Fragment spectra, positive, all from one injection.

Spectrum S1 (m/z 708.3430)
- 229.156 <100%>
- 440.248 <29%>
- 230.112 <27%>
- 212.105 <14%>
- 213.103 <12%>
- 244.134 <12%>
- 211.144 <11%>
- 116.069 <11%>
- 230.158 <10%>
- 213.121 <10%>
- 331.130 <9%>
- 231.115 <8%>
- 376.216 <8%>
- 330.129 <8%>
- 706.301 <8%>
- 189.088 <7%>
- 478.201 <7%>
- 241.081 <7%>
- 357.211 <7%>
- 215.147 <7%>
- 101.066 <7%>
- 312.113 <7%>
Fragments with one fitting formula: 116.069 C5H10NO2+. Formula: undetermined. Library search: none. Retention time: 236 s.

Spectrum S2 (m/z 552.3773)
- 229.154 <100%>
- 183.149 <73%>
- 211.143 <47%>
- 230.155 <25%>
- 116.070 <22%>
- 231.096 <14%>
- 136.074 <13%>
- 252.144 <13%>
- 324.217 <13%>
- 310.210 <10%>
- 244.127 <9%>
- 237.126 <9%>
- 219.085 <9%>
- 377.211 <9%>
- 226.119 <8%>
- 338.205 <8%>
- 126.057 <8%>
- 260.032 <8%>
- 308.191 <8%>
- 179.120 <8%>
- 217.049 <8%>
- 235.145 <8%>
Tentative composition C28H50N5O6+. Retention time: 238 s.
Annotated peaks: 377.211: C20H29N2O5+ (C8H21N3O lost) | 324.217: C18H30NO4+ | 308.191: C11H26N5O5+ | 235.145: C13H19N2O2+ | 231.096: C9H15N2O5+ | 229.154: C11H21N2O3+ | 226.119: C10H16N3O3+ | 211.143: C11H19N2O2+ | 183.149: C10H19N2O+ | 179.120: C10H15N2O+ | 116.070: C5H10NO2+
Candidates for C28H49N5O6 [M+H]+, with the chance of each: CCC(C)C(N)C(=O)N1CCCC1C(=O)NC(C(=O)N1CCCC1C(=O)NC(C(=O)O)C(C)CC)C(C)CC (in silico), p=13% | not listed, p=87%

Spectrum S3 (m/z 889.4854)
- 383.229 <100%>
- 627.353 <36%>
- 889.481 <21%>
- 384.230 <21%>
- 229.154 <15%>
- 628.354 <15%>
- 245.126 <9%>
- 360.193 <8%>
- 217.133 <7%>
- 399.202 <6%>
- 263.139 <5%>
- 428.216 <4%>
[M+H]+ of C46H64N8O10; a weak lead is CCC(C)C(NC(=O)C1CCCN1C(=O)CNC(=O)C1CCCN1C(=O)C(Cc1ccccc1)NC(=O)C1CCCN1C(=O)C(Cc1ccc(O)cc1)NC(=O)C(N)C(C)C)C(=O)O or something close to it. Class: Carboxylic acids and derivatives. Retention time: 241 s.
Annotated peaks: 889.481: C46H65N8O10+ (precursor) | 217.133: C13H17N2O+
Candidates for C46H64N8O10 [M+H]+, with the chance of each: CCC(C)C(NC(=O)C1CCCN1C(=O)CNC(=O)C1CCCN1C(=O)C(Cc1ccccc1)NC(=O)C1CCCN1C(=O)C(Cc1ccc(O)cc1)NC(=O)C(N)C(C)C)C(=O)O, p=38% | not listed, p=62%

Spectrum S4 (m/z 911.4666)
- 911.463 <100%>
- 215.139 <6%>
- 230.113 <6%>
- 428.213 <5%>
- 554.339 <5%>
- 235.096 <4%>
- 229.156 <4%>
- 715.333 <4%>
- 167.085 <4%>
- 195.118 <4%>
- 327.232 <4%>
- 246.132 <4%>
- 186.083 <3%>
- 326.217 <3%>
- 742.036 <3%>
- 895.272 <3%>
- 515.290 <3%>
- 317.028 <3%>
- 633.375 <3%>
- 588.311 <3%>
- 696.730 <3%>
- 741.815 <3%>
[M+Na]+ of C46H64N8O10; a weak lead is CCC(C)C(NC(=O)C1CCCN1C(=O)CNC(=O)C1CCCN1C(=O)C(Cc1ccccc1)NC(=O)C1CCCN1C(=O)C(Cc1ccc(O)cc1)NC(=O)C(N)C(C)C)C(=O)O or something close to it. Class: Carboxylic acids and derivatives. This ion alone may not settle the call. Retention time: 243 s.

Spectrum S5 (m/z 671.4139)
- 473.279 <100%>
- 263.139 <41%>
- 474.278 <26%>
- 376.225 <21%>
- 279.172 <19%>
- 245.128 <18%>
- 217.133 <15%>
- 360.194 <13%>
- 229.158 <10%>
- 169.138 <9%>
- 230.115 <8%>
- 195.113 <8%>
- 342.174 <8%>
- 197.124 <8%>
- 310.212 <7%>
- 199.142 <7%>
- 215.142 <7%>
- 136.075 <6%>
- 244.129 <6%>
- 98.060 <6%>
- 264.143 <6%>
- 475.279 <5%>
[M+H]+ of C35H54N6O7; a weak lead is CC(C)CC(NC(=O)C(Cc1ccccc1)NC(=O)C1CCCN1C(=O)C1CCCN1C(=O)C(NC(=O)C(N)C(C)C)C(C)C)C(=O)O or something close to it. Class: Polypeptides. Retention time: 244 s.
Annotated peaks: 473.279: C25H37N4O5+ (C10H18N2O2 lost) | 310.212: C16H28N3O3+ | 263.139: C14H19N2O3+ | 245.128: C14H17N2O2+ | 244.129: C10H18N3O4+ | 230.115: C9H16N3O4+ | 229.158: C16H21O+ | 217.133: C13H17N2O+ | 215.142: C15H19O+ | 197.124: C5H17N4O4+ | 195.113: C10H15N2O2+ | 136.075: C8H10NO+ | 98.060: C5H8NO+
Candidates for C35H54N6O7 [M+H]+, with the chance of each: CC(C)CC(NC(=O)C(Cc1ccccc1)NC(=O)C1CCCN1C(=O)C1CCCN1C(=O)C(NC(=O)C(N)C(C)C)C(C)C)C(=O)O, p=53% | CCC(C)C(NC(=O)C(Cc1ccccc1)NC(=O)C1CCCN1C(=O)C1CCCN1C(=O)C(NC(=O)C(N)C(C)C)C(C)C)C(=O)O (in silico), p=5% | not listed, p=42%

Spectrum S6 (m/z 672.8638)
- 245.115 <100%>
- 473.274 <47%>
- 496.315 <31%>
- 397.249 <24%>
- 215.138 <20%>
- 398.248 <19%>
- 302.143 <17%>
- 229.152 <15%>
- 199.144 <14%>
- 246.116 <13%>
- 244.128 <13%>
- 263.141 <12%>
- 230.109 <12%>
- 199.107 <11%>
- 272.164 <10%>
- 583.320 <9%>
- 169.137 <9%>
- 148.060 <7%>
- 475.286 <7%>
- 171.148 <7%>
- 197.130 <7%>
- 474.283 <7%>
Formula: undetermined. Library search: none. Retention time: 247 s.

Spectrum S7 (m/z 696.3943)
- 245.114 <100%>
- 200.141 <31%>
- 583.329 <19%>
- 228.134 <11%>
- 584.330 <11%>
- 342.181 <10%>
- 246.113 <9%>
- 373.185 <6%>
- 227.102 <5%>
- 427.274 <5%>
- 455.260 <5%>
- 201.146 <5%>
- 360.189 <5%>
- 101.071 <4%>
Formula: undetermined. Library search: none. Retention time: 261 s.

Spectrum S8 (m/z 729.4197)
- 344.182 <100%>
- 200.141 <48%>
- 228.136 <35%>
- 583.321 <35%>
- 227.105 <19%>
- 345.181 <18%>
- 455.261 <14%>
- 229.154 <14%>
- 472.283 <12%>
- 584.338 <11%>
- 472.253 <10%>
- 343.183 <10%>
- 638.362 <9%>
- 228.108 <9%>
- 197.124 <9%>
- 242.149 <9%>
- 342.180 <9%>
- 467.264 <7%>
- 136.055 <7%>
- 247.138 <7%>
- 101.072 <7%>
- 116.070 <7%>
Fragments with one fitting formula: 116.070 C5H10NO2+, 101.072 C4H9N2O+. Formula: undetermined. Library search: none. Retention time: 268 s.

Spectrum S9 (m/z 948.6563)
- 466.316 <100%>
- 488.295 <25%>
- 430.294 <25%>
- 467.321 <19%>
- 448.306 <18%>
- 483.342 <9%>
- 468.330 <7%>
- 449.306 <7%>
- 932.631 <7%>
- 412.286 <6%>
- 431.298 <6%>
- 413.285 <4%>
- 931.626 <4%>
[2M+NH4]+ of C26H43NO6; best candidate, uncertain: glycocholic acid, CC(CCC(=O)NCC(=O)O)C1CCC2C3C(O)CC4CC(O)CCC4(C)C3CC(O)C12C. This ion alone may not settle the call. Retention time: 287 s.
Annotated peaks: 931.626: C52H87N2O12+ (NH3 lost)

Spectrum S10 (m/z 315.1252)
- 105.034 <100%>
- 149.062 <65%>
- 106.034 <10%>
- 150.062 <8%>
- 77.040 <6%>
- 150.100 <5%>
Likely Diethylene glycol dibenzoate, O=C(OCCOCCOC(=O)c1ccccc1)c1ccccc1 (C18H18O5, [M+H]+). Retention time: 373 s.
Annotated peaks: 149.062: C9H9O2+ (C9H10O3 lost) | 105.034: C7H5O+ benzoyl | 77.040: C6H5+ phenyl
Candidates for C18H18O5 [M+H]+, with the chance of each: Diethylene glycol dibenzoate, O=C(OCCOCCOC(=O)c1ccccc1)c1ccccc1, p=81% | not listed, p=19%

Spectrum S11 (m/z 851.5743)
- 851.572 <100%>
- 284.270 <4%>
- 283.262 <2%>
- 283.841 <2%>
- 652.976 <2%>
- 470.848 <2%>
[M+Na]+ of C42H84O15; a weak lead is CCCCCCCCCCCCCCCC(=O)OCCOCCOCCOCCOCCOCCOCCOCCOCCOCCOCCOCCOCCO or something close to it. This ion alone may not settle the call. Retention time: 503 s.
Annotated peaks: 851.572: C42H84NaO15+ (precursor) | 283.262: C18H35O2+

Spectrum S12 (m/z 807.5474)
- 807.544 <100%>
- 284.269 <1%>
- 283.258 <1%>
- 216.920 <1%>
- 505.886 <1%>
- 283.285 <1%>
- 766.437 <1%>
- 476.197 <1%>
Ion formula C40H80NaO14+; adduct and structure open. This ion alone may not settle the call. Retention time: 505 s.

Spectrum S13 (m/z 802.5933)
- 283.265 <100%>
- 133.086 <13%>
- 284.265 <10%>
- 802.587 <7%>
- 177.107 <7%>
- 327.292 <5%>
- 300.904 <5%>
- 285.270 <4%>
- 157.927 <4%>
[M+NH4]+ of C40H80O14; probably CCCCCCCCCCCCCCCC(=O)OCCOCCOCCOCCOCCOCCOCCOCCOCCOCCOCCOCCO or a near isomer. Class: Fatty Acyls. Retention time: 506 s.
Annotated peaks: 802.587: C40H84NO14+ (precursor) | 283.265: C18H35O2+ | 133.086: C6H13O3+
Candidates for C40H80O14 [M+NH4]+, with the chance of each: CCCCCCCCCCCCCCCC(=O)OCCOCCOCCOCCOCCOCCOCCOCCOCCOCCOCCOCCO, p=71% | not listed, p=29%

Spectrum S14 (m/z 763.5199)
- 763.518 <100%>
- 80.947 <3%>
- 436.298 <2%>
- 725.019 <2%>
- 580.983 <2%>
Tentative composition C38H76NaO13+. This scan alone may not settle the call. Retention time: 507 s.

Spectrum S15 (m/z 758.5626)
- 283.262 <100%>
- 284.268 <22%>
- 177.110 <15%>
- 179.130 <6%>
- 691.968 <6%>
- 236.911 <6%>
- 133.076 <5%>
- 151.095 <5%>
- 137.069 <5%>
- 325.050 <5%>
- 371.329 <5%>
[M+NH4]+ of C38H76O13; a weak lead is CCCCCCCCCCCCCCCC(=O)OCCOCCOCCOCCOCCOCCOCCOCCOCCOCCOCCO or something close to it. Retention time: 508 s.
Annotated peaks: 371.329: C26H43O+ | 283.262: C18H35O2+ | 177.110: C8H17O4+ | 151.095: C6H15O4+
Candidates for C38H76O13 [M+NH4]+, with the chance of each: CCCCCCCCCCCCCCCC(=O)OCCOCCOCCOCCOCCOCCOCCOCCOCCOCCOCCO, p=68% | not listed, p=32%

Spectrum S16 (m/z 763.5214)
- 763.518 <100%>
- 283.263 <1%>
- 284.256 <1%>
[M+Na]+ of C38H76O13; a weak lead is CCCCCCCCCCCCCCCC(=O)OCCOCCOCCOCCOCCOCCOCCOCCOCCOCCOCCO or something close to it. This scan alone may not settle the call. Retention time: 508 s.
Annotated peaks: 763.518: C38H76NaO13+ (precursor) | 283.263: C18H35O2+
Candidates for C38H76O13 [M+Na]+, with the chance of each: CCCCCCCCCCCCCCCC(=O)OCCOCCOCCOCCOCCOCCOCCOCCOCCOCCOCCO, p=68% | not listed, p=32%

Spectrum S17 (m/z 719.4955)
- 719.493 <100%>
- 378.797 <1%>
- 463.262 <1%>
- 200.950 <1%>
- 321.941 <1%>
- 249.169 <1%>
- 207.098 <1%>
Ion formula C36H72NaO12+; adduct and structure open. This ion alone may not settle the call. Retention time: 510 s.

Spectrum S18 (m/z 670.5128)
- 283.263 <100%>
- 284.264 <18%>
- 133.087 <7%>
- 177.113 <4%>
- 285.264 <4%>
[M+NH4]+ of C34H68O11; probably CCCCCCCCCCCCCCCC(=O)OCCOCCOCCOCCOCCOCCOCCOCCOCCO or a near isomer. Class: Fatty Acyls. Retention time: 513 s.
Annotated peaks: 283.263: C18H35O2+ | 177.113: C8H17O4+ | 133.087: C6H13O3+
Candidates for C34H68O11 [M+NH4]+, with the chance of each: CCCCCCCCCCCCCCCC(=O)OCCOCCOCCOCCOCCOCCOCCOCCOCCO, p=70% | not listed, p=30%

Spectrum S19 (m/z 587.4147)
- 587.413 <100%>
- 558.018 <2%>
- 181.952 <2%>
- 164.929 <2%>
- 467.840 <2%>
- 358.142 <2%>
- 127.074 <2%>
Tentative composition C30H60NaO9+. This ion alone may not settle the call. Retention time: 517 s.

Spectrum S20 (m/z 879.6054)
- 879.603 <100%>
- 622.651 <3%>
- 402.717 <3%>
Tentative composition C44H88NaO15+. This ion alone may not settle the call. Retention time: 547 s.

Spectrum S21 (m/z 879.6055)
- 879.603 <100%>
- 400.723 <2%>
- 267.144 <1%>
Tentative composition C44H88NaO15+. This ion alone may not settle the call. Retention time: 549 s.

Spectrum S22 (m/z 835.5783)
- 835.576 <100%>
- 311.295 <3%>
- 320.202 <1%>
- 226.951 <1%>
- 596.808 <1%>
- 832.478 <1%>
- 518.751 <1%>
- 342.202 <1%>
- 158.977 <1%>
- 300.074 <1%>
[M+Na]+ of C42H84O14; a weak lead is CCCCCCCCCCCCCCCCCC(=O)OCCOCCOCCOCCOCCOCCOCCOCCOCCOCCOCCOCCO or something close to it. Class: Fatty Acyls. This ion alone may not settle the call. Retention time: 550 s.
Annotated peaks: 835.576: C42H84NaO14+ (precursor) | 311.295: C20H39O2+ | 158.977: CH3O9+

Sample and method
MS platform: maXis
Sample: treatment: Glycocholic acid; time: 3 h; setting: bioreactor
Title: Bile Acid Bioreactor Samples
Keywords: Bile Acids
